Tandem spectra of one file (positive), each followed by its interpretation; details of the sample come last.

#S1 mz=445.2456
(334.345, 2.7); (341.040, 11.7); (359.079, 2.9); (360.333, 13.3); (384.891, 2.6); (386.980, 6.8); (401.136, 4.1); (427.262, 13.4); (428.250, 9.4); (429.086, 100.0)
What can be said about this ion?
Likely siloxane background ion. This scan alone may not settle the call. It comes off at 553 s.

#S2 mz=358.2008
(116.052, 1.4); (135.080, 6.9) = C9H11O+; (147.117, 1.2); (161.096, 17.0) = C11H13O+; (191.107, 100.0) = C12H15O2+; (214.153, 1.5); (247.171, 1.4); (281.153, 2.5); (302.186, 14.6); (340.224, 1.2)
What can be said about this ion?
[M+NH4]+ of C21H24O4, probably Bisphenol A diglycidyl ether, CC(C)(c1ccc(OCC2CO2)cc1)c1ccc(OCC2CO2)cc1. It comes off at 536 s.
Candidates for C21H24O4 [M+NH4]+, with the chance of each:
  Bisphenol A diglycidyl ether, CC(C)(c1ccc(OCC2CO2)cc1)c1ccc(OCC2CO2)cc1: 0.86
  CC(C)(c1ccc(OCC2CO2)cc1)c1ccc(OC2COC2)cc1: 0.03
  something else: 0.11

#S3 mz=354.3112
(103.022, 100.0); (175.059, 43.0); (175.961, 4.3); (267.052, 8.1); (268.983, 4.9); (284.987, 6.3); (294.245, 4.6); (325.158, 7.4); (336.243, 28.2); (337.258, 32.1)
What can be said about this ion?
Likely siloxane background ion. This scan alone may not settle the call. It comes off at 599 s.

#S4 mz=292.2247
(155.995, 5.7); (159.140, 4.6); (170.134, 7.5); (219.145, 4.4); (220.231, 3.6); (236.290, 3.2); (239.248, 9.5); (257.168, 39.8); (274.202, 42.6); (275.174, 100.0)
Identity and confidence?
Tentative composition C16H31NNaO2+. Another ion of the same compound would help confirm this. Some main peaks are unassigned, so the spectrum may be mixed. It comes off at 570 s.

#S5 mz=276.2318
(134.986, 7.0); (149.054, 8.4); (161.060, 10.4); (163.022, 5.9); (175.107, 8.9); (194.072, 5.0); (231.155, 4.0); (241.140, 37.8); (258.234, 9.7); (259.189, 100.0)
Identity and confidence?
Tentative composition C18H30NO+. This scan alone may not settle the call. Some main peaks are unassigned, so the spectrum may be mixed. It comes off at 566 s.

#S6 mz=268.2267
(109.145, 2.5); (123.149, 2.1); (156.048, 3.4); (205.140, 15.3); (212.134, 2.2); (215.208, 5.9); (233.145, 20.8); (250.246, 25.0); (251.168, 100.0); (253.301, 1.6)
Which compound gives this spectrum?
Composition C16H30NO2+; not identified further. This scan alone may not settle the call. Some main peaks are unassigned, so the spectrum may be mixed. It comes off at 633 s.

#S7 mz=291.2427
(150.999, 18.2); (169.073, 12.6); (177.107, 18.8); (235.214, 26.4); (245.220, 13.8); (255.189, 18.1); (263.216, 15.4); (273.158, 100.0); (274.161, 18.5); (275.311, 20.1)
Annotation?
Tentative composition C18H31N2O+. This scan alone may not settle the call. Some main peaks are unassigned, so the spectrum may be mixed. It comes off at 629 s.

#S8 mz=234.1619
(97.101, 7.2) = C7H13+; (100.075, 4.1) = C5H10NO+; (111.080, 3.9) = C7H11O+; (114.091, 6.3) = C6H12NO+; (121.101, 4.5) = C9H13+; (128.107, 4.5) = C7H14NO+; (163.148, 23.5); (181.159, 13.8); (198.185, 21.1) = C12H24NO+ (HCl lost); (234.162, 100.0) = C12H25ClNO+ (precursor)
Identity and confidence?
Tentative composition C12H25ClNO+. This scan alone may not settle the call. It comes off at 614 s.

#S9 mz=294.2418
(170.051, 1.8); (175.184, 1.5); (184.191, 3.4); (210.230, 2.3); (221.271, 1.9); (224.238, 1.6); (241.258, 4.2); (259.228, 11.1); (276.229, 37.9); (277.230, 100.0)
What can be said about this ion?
Composition C18H32NO2+; not identified further. This scan alone may not settle the call. Some main peaks are unassigned, so the spectrum may be mixed. It comes off at 623 s.

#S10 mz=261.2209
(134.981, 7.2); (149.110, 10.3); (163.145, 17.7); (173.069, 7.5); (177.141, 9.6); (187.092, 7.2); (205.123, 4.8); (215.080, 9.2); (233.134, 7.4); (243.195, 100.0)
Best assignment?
Composition C18H29O+; not identified further. This scan alone may not settle the call. Some main peaks are unassigned, so the spectrum may be mixed. It comes off at 621 s.

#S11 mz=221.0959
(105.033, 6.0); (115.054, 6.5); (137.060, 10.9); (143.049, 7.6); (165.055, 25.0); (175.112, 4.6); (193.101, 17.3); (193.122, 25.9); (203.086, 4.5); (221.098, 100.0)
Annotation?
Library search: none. Formula: undetermined. Neutral losses: H2O to 203.086, CO to 193.101, C6H6 to 143.049. Low-mass fragments fit 115.054 C9H7+. It comes off at 613 s.

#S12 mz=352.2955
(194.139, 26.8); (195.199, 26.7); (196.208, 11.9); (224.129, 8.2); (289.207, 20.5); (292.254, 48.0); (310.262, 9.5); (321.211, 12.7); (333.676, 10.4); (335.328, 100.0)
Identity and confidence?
Composition C20H38N3O2+; not identified further. This scan alone may not settle the call. Some main peaks are unassigned, so the spectrum may be mixed. It comes off at 588 s.

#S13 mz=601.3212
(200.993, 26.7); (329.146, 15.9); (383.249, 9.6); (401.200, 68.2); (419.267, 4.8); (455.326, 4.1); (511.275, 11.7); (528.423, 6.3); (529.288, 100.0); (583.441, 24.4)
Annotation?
Composition C30H49O12+; not identified further. This scan alone may not settle the call. Some main peaks are unassigned, so the spectrum may be mixed. It comes off at 536 s.

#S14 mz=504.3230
(128.953, 1.3); (241.143, 1.1); (319.109, 8.0) = C17H20O4P+; (375.172, 100.0) = C21H28O4P+; (431.234, 60.7) = C25H36O4P+ (C4H11N lost); (487.297, 17.8) = C29H44O4P+ (NH3 lost)
Which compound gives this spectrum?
Tentative composition C29H47NO4P+. It comes off at 566 s.
Candidates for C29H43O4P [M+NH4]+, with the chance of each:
  CC(C)(C)c1cc2c(c(C(C)(C)C)c1)OP(=O)(O)Oc1c(cc(C(C)(C)C)cc1C(C)(C)C)C2: 0.47
  something else: 0.53

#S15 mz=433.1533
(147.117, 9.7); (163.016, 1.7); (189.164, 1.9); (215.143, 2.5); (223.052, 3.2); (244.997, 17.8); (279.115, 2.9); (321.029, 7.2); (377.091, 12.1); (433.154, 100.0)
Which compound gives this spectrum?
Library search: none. Tentative formulas, best first: C19H31O7P2+ 0.27. Neutral losses: C4H8 to 377.091. Low-mass fragments fit 147.117 C11H15+. It comes off at 575 s.

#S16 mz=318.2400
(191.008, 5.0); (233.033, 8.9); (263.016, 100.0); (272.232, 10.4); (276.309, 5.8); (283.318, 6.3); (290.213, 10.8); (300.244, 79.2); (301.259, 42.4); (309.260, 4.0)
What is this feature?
Tentative composition C18H33NNaO2+. Another ion of the same compound would help confirm this. Some main peaks are unassigned, so the spectrum may be mixed. It comes off at 594 s.

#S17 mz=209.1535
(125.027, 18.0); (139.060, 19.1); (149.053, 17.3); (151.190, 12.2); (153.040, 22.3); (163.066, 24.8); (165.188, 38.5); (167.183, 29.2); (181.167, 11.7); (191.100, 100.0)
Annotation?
Composition C13H21O2+; not identified further. This scan alone may not settle the call. Some main peaks are unassigned, so the spectrum may be mixed. It comes off at 584 s.

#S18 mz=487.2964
(263.046, 1.1); (319.109, 18.8) = C17H20O4P+; (375.172, 100.0) = C21H28O4P+; (431.234, 13.9) = C25H36O4P+ (C4H8 lost)
Which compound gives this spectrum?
[M+H]+ of C29H43O4P; best candidate, uncertain: CC(C)(C)c1cc2c(c(C(C)(C)C)c1)OP(=O)(O)Oc1c(cc(C(C)(C)C)cc1C(C)(C)C)C2. Likely class: Organic phosphoric acids and derivatives. It comes off at 567 s.
Candidates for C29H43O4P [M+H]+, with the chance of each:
  CC(C)(C)c1cc2c(c(C(C)(C)C)c1)OP(=O)(O)Oc1c(cc(C(C)(C)C)cc1C(C)(C)C)C2: 0.54
  CC(C)(C)c1ccc2c(C(C)(C)C)c1Cc1c(C(C)(C)C)ccc(c1C(C)(C)C)OP(=O)(O)O2: 0.04
  COP1(=O)Oc2c(cc(C(C)(C)C)cc2C(C)(C)C)-c2cc(C(C)(C)C)cc(C(C)(C)C)c2O1: 0.04
  CC(C)(C)c1cc2c(c(C(C)(C)C)c1)Cc1c(cc(C(C)(C)C)cc1C(C)(C)C)OP(=O)(O)O2: 0.04
  something else: 0.34

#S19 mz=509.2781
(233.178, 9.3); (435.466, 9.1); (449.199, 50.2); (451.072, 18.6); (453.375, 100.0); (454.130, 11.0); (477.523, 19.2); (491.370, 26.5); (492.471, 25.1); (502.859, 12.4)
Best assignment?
Composition C29H43NaO4P+; not identified further. Another ion of the same compound would help confirm this. Some main peaks are unassigned, so the spectrum may be mixed. It comes off at 581 s.

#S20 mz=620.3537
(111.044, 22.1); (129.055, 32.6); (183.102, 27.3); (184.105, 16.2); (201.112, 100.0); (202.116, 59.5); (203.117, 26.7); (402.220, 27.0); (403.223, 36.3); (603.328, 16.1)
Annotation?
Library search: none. Formula: undetermined. Neutral losses: NH3 to 603.328. Low-mass fragments fit 129.055 C6H9O3+, 111.044 C6H7O2+. It comes off at 558 s.

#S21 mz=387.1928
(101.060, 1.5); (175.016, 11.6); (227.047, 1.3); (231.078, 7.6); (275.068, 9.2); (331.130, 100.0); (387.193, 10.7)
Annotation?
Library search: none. Tentative formulas, best first: C19H32O6P+ 0.40. Neutral losses: C4H8 to 331.130. It comes off at 600 s.

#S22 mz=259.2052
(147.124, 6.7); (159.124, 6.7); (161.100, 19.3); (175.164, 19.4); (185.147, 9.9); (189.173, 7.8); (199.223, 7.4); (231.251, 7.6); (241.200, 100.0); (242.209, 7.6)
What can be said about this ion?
Tentative composition C18H27O+. This scan alone may not settle the call. Some main peaks are unassigned, so the spectrum may be mixed. It comes off at 572 s.

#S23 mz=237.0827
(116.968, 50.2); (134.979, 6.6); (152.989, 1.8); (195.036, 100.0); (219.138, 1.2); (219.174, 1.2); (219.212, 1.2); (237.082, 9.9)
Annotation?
Likely calcium adduct ion: CaC8H21O3S+. It comes off at 596 s.

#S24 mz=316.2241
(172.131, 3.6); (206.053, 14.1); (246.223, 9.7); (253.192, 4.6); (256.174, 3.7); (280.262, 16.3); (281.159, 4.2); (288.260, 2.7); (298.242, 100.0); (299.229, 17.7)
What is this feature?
Tentative composition C18H31NNaO2+. Another ion of the same compound would help confirm this. Some main peaks are unassigned, so the spectrum may be mixed. It comes off at 575 s.

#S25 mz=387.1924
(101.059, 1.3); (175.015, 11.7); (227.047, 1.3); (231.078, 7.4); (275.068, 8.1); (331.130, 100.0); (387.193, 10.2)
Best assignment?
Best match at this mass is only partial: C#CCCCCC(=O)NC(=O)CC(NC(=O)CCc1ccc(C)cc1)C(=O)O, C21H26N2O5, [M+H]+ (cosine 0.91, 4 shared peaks). Tentative formulas, best first: C19H32O6P+ 0.57; C24H28NaO3+ 0.09. Assuming C19H32O6P+: assigned ions: 331.130 C15H24O6P+, 275.068 C11H16O6P+, 231.078 C10H16O4P+, 175.015 C6H8O4P+. Neutral losses: C4H8 to 331.130. It comes off at 538 s.

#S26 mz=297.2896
(98.096, 10.0) = C6H12N+; (99.091, 100.0) = C5H11N2+; (105.033, 11.1); (112.076, 5.4) = C6H10NO+; (123.117, 21.5) = C9H15+; (140.143, 87.0) = C9H18N+; (155.154, 9.4) = C9H19N2+; (183.149, 6.1) = C10H19N2O+; (224.201, 6.5) = C14H26NO+ (C4H11N lost); (297.290, 80.1) = C18H37N2O+ (precursor)
Identity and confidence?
Likely formula C18H36N2O ([M+H]+, ion C18H37N2O+). It comes off at 588 s.
Candidates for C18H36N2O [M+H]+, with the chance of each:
  N-(2,2,6,6-tetramethylpiperidin-4-yl)nonanamide, CCCCCCCCC(=O)NC1CC(C)(C)NC(C)(C)C1: 0.16
  CC1(C)CC(OC2CC(C)(C)NC(C)(C)C2)CC(C)(C)N1: 0.14
  CC1(C)CCCC(C)(C)N1N1C(C)(C)CC(O)CC1(C)C: 0.10
  something else: 0.60

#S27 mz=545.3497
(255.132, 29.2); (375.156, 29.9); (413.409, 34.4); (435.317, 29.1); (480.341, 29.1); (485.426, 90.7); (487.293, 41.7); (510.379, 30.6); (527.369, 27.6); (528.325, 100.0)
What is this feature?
Tentative composition C31H50N2O4P+. Another ion of the same compound would help confirm this. Some main peaks are unassigned, so the spectrum may be mixed. It comes off at 550 s.

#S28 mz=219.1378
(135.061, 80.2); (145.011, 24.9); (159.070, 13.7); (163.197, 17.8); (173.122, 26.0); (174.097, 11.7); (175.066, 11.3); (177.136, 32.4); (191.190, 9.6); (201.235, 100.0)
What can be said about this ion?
Composition C14H19O2+; not identified further. This scan alone may not settle the call. Some main peaks are unassigned, so the spectrum may be mixed. It comes off at 563 s.

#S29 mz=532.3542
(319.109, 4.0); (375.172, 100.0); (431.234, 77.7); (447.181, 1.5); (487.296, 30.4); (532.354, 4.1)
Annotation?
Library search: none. Tentative formulas, best first: C31H51NO4P+ 0.28. Neutral losses: C2H7N to 487.296. It comes off at 540 s.

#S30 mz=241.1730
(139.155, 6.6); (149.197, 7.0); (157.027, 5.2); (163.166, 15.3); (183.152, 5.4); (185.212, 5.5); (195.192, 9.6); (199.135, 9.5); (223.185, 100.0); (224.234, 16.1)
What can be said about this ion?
Composition C13H25N2S+; not identified further. This scan alone may not settle the call. Some main peaks are unassigned, so the spectrum may be mixed. It comes off at 605 s.

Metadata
Sample origin: Homo sapiens
Acquired on: LTQ Orbitrap Velos
Study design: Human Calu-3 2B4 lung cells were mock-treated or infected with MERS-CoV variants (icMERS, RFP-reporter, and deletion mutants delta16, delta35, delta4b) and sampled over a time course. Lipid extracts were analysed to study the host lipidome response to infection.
Sample: treatment: MERS-CoV expressing RFP infection; material: Calu-3 2B4 cells; method: lipidomics, positive mode; time: 12 hours
Study: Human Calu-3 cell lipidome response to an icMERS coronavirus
